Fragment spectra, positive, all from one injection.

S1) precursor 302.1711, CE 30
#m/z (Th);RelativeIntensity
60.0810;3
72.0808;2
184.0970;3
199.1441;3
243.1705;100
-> Ion formula probably C13H24N3O5+. The spectrum may be mixed. Elutes at 505 s.
Peaks:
  243.1705 = C12H23N2O3+ loss of CHNO2

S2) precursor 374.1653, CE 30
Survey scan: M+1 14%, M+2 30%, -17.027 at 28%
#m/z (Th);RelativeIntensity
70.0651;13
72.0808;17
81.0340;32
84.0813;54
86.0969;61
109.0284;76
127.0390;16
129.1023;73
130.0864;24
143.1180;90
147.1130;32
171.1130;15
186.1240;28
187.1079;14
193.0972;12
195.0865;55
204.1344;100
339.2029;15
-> Composition C13H28NO11+; not identified further. A better scan would help confirm this. Elutes at 506 s.

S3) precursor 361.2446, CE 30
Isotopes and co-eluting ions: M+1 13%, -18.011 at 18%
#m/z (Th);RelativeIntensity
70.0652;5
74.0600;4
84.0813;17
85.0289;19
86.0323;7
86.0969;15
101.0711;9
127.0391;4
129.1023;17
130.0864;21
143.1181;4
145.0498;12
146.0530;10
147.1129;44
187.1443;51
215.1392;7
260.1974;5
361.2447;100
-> C16H33N4O5+; most likely C16H32N4O5 as [M+H]+. No structure assigned. Class: Polypeptides. Elutes at 506 s.
Peaks:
  70.0652 = C4H8N+
  74.0600 = C3H8NO+
  84.0813 = C5H10N+
  85.0289 = C4H5O2+
  86.0969 = C5H12N+
  101.0711 = C4H9N2O+
  127.0391 = C6H7O3+
  129.1023 = C6H13N2O+
  130.0864 = C6H12NO2+
  143.1181 = C7H15N2O+
  145.0498 = C6H9O4+
  147.1129 = C6H15N2O2+
  187.1443 = C9H19N2O2+
  215.1392 = C10H19N2O3+
  260.1974 = C12H26N3O3+
  361.2447 = C16H33N4O5+ (precursor)
Chance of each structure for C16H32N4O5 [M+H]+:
  threonylisoleucyllysine, CCC(C)C(NC(=O)C(N)C(C)O)C(=O)NC(CCCCN)C(=O)O: 18%
  threonylleucyllysine, CC(C)CC(NC(=O)C(N)C(C)O)C(=O)NC(CCCCN)C(=O)O: 5%
  other: 77%

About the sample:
MS platform: Thermo Q Exactive HF hybrid Orbitrap
Run type: pooled QC
Run details: chromatography: HILIC; XBridge BEH Amide (100 x 2.1mm,2.5um); material: Feces
Study: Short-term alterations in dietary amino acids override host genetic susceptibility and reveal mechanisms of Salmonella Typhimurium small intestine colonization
